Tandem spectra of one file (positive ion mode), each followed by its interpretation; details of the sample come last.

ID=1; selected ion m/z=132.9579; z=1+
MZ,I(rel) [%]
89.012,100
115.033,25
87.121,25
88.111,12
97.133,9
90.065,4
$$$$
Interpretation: Reads as inorganic or metal-containing ion. This scan alone may not settle the call. Confidence 0.73. RT = 396 s

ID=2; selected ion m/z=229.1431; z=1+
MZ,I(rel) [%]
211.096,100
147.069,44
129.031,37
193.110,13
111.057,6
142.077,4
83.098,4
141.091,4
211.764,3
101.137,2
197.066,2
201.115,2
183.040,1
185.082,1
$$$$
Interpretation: Composition C12H21O4+; not identified further. This scan alone may not settle the call. Much of the strong signal is not assigned to this ion. RT = 397 s

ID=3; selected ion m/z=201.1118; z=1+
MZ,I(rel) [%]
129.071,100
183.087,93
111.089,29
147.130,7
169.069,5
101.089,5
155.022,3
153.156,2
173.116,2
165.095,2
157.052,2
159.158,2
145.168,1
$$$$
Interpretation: Ion formula probably C10H17O4+. This scan alone may not settle the call. Much of the strong signal is not assigned to this ion. RT = 397 s

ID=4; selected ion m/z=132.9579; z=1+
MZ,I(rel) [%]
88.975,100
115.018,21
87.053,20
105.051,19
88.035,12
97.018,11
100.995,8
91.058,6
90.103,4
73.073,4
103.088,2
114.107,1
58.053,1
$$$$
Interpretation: Reads as inorganic or metal-containing ion. This scan alone may not settle the call. Confidence 0.71. RT = 398 s

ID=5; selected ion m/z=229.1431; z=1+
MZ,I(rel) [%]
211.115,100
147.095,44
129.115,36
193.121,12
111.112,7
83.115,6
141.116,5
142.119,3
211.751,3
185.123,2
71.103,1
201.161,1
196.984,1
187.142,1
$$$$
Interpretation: Composition C12H21O4+; not identified further. This scan alone may not settle the call. Much of the strong signal is not assigned to this ion. RT = 398 s

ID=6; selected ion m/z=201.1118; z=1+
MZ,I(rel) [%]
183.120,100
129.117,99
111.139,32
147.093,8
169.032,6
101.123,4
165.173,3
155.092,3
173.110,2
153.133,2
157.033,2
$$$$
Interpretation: Ion formula probably C10H17O4+. This scan alone may not settle the call. Much of the strong signal is not assigned to this ion. RT = 399 s

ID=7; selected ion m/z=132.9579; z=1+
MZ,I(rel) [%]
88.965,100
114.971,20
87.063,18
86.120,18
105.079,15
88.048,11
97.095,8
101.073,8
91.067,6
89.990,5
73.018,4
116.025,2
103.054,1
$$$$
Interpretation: Reads as inorganic or metal-containing ion. This scan alone may not settle the call. Confidence 0.78. RT = 399 s

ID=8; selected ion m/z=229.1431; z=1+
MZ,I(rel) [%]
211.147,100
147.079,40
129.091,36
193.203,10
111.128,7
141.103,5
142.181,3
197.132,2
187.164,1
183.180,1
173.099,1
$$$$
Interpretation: Ion formula probably C12H21O4+. This scan alone may not settle the call. Much of the strong signal is not assigned to this ion. RT = 399 s

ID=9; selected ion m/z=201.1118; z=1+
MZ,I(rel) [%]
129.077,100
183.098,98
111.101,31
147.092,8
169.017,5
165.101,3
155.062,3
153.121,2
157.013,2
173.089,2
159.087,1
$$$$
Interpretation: Ion formula probably C10H17O4+. This scan alone may not settle the call. RT = 400 s

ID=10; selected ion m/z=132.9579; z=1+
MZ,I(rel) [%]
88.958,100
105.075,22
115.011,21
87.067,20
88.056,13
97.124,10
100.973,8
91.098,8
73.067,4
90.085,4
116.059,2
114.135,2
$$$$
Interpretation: Reads as inorganic or metal-containing ion. Confidence 0.80. RT = 400 s

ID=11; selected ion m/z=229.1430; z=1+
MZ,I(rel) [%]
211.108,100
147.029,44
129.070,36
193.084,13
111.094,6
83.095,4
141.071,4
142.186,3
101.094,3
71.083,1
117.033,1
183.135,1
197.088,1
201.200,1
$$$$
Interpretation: Ion formula probably C12H21O4+. This scan alone may not settle the call. Much of the strong signal is not assigned to this ion. RT = 401 s

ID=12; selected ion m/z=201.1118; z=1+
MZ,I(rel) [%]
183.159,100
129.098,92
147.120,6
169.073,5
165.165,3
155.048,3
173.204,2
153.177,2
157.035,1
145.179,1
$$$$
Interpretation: Ion formula probably C10H17O4+. This scan alone may not settle the call. Much of the strong signal is not assigned to this ion. RT = 401 s

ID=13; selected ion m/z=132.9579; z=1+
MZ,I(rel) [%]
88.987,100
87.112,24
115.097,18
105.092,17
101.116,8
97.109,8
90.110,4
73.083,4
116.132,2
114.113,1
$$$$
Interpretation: Reads as inorganic or metal-containing ion. This scan alone may not settle the call. Confidence 0.68. RT = 401 s

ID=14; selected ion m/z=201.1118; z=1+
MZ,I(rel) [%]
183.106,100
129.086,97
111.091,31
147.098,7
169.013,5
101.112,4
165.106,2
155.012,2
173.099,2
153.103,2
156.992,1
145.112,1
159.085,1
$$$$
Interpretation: Ion formula probably C10H17O4+. This scan alone may not settle the call. Much of the strong signal is not assigned to this ion. RT = 402 s

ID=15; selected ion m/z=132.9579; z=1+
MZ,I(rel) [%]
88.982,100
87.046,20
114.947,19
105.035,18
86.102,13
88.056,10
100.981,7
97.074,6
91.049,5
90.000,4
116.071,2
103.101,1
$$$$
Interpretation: Reads as inorganic or metal-containing ion. This scan alone may not settle the call. Confidence 0.68. RT = 402 s

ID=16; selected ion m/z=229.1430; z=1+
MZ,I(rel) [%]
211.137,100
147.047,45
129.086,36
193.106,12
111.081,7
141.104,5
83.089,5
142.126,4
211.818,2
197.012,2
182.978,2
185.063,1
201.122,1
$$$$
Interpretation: Ion formula probably C12H21O4+. This scan alone may not settle the call. Much of the strong signal is not assigned to this ion. RT = 403 s

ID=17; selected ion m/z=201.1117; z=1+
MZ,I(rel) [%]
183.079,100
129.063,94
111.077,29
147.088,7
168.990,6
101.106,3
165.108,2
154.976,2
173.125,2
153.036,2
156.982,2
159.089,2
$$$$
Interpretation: Ion formula probably C10H17O4+. This scan alone may not settle the call. Much of the strong signal is not assigned to this ion. RT = 403 s

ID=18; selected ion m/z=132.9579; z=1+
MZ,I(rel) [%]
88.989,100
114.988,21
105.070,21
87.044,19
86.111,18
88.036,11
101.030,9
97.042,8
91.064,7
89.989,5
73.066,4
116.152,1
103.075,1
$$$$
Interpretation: Reads as inorganic or metal-containing ion. This scan alone may not settle the call. Confidence 0.76. RT = 403 s

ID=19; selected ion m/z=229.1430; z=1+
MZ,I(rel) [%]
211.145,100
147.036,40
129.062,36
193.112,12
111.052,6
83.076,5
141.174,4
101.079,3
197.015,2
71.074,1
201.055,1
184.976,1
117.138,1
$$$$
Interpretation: Ion formula probably C12H21O4+. This scan alone may not settle the call. Much of the strong signal is not assigned to this ion. RT = 404 s

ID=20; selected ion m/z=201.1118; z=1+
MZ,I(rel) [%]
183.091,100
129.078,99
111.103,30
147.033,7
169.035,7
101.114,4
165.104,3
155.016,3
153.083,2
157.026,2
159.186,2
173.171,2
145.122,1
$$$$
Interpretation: Ion formula probably C10H17O4+. This scan alone may not settle the call. Much of the strong signal is not assigned to this ion. RT = 404 s

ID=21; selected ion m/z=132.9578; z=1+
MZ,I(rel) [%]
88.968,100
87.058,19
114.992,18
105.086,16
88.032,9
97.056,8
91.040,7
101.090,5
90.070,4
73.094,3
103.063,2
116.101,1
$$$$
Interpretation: Reads as inorganic or metal-containing ion. This scan alone may not settle the call. Confidence 0.69. RT = 405 s

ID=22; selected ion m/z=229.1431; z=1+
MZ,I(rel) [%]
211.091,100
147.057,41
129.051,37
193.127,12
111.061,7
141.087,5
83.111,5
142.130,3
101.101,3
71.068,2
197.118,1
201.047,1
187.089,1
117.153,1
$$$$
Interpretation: Composition C12H21O4+; not identified further. This scan alone may not settle the call. Much of the strong signal is not assigned to this ion. RT = 405 s

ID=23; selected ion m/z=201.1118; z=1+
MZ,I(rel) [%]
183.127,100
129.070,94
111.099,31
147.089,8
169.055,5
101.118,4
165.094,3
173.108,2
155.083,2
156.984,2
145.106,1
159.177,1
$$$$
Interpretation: Ion formula probably C10H17O4+. This scan alone may not settle the call. Much of the strong signal is not assigned to this ion. RT = 406 s

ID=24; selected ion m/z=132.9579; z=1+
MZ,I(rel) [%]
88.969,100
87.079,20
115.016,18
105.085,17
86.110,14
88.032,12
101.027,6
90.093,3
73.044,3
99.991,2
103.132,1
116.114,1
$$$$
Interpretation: Reads as inorganic or metal-containing ion. This scan alone may not settle the call. Confidence 0.75. RT = 406 s

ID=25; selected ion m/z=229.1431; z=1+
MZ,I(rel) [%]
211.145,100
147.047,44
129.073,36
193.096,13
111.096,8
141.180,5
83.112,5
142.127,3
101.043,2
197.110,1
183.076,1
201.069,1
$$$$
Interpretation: Ion formula probably C12H21O4+. This scan alone may not settle the call. Much of the strong signal is not assigned to this ion. RT = 407 s

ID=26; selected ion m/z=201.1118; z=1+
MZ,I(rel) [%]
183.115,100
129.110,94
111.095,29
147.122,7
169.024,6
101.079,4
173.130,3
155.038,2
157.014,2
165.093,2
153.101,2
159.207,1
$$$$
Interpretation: Ion formula probably C10H17O4+. This scan alone may not settle the call. Much of the strong signal is not assigned to this ion. RT = 407 s

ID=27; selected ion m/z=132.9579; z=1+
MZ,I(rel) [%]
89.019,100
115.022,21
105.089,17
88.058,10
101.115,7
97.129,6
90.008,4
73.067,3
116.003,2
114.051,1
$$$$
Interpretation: Reads as inorganic or metal-containing ion. This scan alone may not settle the call. Confidence 0.76. RT = 407 s

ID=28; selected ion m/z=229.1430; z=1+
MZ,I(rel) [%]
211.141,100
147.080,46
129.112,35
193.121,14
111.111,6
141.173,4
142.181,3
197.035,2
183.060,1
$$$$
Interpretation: Ion formula probably C12H21O4+. This scan alone may not settle the call. Much of the strong signal is not assigned to this ion. RT = 408 s

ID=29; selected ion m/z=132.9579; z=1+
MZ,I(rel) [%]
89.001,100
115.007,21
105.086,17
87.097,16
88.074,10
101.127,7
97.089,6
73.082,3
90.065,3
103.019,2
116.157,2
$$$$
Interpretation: Reads as inorganic or metal-containing ion. This scan alone may not settle the call. Confidence 0.76. RT = 408 s

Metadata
Species: Homo sapiens
MS platform: LTQ Orbitrap Velos (Thermo Scientific)
Material: maternal plasma
Project: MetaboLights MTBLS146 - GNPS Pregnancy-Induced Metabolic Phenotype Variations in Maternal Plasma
